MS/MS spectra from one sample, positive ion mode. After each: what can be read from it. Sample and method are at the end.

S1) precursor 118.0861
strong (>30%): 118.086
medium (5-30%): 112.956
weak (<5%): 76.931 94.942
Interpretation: Ion formula C5H12NO2+; adduct and structure open. A better scan would help confirm this. tR 10.9 min.

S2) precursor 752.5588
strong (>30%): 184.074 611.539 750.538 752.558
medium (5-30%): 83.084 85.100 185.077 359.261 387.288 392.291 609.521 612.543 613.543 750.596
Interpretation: Ion formula C43H79NO7P+; adduct and structure open. A better scan would help confirm this. (p = 0.92). tR 10.9 min.
Fragment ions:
  184.074: C5H15NO4P+
  359.261: C26H33N+•
  387.288: C25H39O3+
  392.291: C20H43NO4P+
  609.521: C34H74O6P+
  611.539: C41H71O3+
  752.558: precursor

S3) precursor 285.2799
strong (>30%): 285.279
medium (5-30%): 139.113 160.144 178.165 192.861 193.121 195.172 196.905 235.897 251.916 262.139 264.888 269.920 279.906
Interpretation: Best ion formula, uncertain: C18H37O2+. A better scan would help confirm this. tR 10.9 min.

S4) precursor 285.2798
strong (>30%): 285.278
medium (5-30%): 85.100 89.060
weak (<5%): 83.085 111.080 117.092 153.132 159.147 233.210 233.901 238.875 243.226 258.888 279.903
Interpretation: Best ion formula, uncertain: C18H37O2+. tR 11.0 min.

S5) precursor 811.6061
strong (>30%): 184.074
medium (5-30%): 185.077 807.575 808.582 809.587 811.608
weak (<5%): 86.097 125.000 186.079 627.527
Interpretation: [M+H]+ of PC 38:4, C46H84NO8P. The selected precursor is its M+1 isotope peak. (p = 0.91). tR 11.1 min.

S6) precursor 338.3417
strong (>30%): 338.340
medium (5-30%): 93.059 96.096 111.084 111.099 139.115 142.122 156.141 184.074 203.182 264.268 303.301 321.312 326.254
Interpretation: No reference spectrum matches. No formula scored well. tR 11.3 min.

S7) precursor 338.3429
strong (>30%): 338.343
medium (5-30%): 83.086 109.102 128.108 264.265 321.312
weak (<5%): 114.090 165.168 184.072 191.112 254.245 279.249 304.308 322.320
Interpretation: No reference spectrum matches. No formula scored well. Fragments with one fitting formula: 83.086 C6H11+. tR 11.3 min.

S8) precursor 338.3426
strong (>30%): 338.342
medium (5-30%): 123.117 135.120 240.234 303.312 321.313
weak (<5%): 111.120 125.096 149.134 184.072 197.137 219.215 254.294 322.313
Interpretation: Ion formula C22H44NO+; adduct and structure open. A better scan would help confirm this. tR 11.3 min.

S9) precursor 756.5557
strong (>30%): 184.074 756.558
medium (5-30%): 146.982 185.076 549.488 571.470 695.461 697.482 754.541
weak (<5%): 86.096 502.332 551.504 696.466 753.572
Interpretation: C42H79NO8P+; most likely C42H78NO8P as [M+H]+. No structure assigned. (p = 0.85). tR 11.5 min.
Fragment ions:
  184.074: C5H15NO4P+
  549.488: C35H65O4+
  571.470: C37H63O4+
  697.482: C39H70O8P+
  756.558: precursor

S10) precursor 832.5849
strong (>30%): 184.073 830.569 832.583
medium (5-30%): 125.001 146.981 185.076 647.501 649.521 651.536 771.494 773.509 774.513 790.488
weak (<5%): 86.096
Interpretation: Best ion formula, uncertain: C46H84NNaO8P+. A better scan would help confirm this. (p = 0.75). tR 11.6 min.
Fragment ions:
  86.096: C5H12N+
  146.981: C2H5NaO4P+
  649.521: C43H69O4+
  651.536: C43H71O4+
  773.509: C43H75NaO8P+
  832.583: precursor

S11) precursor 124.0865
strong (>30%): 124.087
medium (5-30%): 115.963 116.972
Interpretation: Best ion formula, uncertain: C6H10N3+. A better scan would help confirm this. tR 11.6 min.

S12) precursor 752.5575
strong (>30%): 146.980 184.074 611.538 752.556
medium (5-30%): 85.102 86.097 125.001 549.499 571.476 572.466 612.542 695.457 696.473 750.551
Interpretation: Best ion formula, uncertain: C43H79NO7P+. (p = 0.51). tR 11.6 min.
Fragment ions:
  85.102: C6H13+
  86.097: C5H12N+
  184.074: C5H15NO4P+
  549.499: C32H70O4P+
  571.476: C40H61NO+•
  572.466: C36H62NO4+
  611.538: C41H71O3+

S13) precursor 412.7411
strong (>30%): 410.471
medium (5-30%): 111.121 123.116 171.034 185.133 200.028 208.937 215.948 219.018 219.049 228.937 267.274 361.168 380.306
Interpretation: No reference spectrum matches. No formula scored well. Fragments with one fitting formula: 123.116 C9H15+. tR 11.7 min.

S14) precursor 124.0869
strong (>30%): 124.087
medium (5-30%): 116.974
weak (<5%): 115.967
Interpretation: Ion formula C6H10N3+; adduct and structure open. A better scan would help confirm this. tR 11.7 min.

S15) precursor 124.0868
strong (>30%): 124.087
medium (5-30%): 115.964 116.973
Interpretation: Ion formula C6H10N3+; adduct and structure open. A better scan would help confirm this. tR 11.7 min.

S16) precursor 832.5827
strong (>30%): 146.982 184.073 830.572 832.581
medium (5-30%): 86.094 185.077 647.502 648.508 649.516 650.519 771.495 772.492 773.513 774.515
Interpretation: Best ion formula, uncertain: C48H83NO8P+. A better scan would help confirm this. tR 11.7 min.

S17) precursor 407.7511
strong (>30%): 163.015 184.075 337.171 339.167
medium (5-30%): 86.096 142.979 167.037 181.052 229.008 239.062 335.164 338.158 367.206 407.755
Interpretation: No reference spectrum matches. No formula scored well. Fragments with one fitting formula: 86.096 C5H12N+. tR 12.0 min.

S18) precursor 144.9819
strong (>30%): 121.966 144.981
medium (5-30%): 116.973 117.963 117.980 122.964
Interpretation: Best ion formula, uncertain: C2H7ClO3P+. Much of the strong signal is not assigned to this ion. tR 12.1 min.

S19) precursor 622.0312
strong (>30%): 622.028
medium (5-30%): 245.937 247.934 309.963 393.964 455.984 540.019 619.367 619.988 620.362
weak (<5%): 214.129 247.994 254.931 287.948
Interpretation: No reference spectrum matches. No formula scored well. tR 12.2 min.

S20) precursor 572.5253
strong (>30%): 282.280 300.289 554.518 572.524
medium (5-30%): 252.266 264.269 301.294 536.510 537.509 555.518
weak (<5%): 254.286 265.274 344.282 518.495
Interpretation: Tentatively the lipid Cer 34:0;O4 (C34H69NO5, [M+H]+). A better scan would help confirm this. (p = 0.69). tR 12.6 min.
Fragment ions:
  264.269: C18H34N+
  282.280: C18H36NO+
  300.289: C18H38NO2+
  518.495: C34H64NO2+
  572.524: precursor

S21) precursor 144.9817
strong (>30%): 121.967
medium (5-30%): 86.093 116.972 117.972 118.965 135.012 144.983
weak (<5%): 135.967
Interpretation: Reads as inorganic or metal-containing ion. (p = 0.80). tR 12.6 min.

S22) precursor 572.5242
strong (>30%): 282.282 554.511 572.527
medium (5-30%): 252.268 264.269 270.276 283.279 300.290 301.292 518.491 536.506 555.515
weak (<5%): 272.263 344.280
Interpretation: Ion formula C34H70NO5+; adduct and structure open. A better scan would help confirm this. tR 12.6 min.

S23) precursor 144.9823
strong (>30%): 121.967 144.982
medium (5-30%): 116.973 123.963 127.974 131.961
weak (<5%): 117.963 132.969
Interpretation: Reads as inorganic or metal-containing ion. (p = 0.80). tR 12.6 min.

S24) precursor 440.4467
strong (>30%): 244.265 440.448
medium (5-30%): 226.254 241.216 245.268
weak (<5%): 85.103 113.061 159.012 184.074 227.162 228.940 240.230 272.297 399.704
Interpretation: Best ion formula, uncertain: C28H58NO2+. A better scan would help confirm this. tR 12.9 min.

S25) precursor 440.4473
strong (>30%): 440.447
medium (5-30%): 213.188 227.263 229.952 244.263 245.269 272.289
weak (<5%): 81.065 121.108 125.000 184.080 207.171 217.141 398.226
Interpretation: Best ion formula, uncertain: C28H58NO2+. tR 12.9 min.

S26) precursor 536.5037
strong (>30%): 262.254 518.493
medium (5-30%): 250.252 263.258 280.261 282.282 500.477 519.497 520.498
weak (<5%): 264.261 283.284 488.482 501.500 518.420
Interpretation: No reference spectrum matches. Tentative formulas, best first: C34H66NO3+ 0.95. The first would be C34H65NO3 as [M+H]+. Assuming C34H66NO3+: assigned ions: 518.493 C34H64NO2+, 488.482 C33H62NO+, 262.254 C18H32N+. Precursor loses H2O to 518.493. tR 12.9 min.

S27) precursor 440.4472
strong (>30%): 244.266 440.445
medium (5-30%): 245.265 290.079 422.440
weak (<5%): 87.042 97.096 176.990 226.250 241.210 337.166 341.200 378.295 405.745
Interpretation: Ion formula C28H58NO2+; adduct and structure open. A better scan would help confirm this. tR 13.0 min.

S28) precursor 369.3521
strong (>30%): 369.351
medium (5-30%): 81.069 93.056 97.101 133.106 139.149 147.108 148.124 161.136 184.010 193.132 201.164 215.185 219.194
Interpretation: Best ion formula, uncertain: C27H45+. tR 13.1 min.

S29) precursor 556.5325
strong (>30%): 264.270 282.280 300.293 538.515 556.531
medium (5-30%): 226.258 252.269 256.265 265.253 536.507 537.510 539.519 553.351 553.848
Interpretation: Ion formula C34H70NO4+; adduct and structure open. A better scan would help confirm this. tR 13.1 min.

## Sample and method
Organism: Mus musculus
MS platform: Bruker impact HD (Q-TOF)
Preparation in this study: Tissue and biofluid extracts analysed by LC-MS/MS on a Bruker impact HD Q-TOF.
Material: maternal small intestine
Time: embryonic day 17.5
Treatment: poly(I:C) (maternal immune stimulation)
Title: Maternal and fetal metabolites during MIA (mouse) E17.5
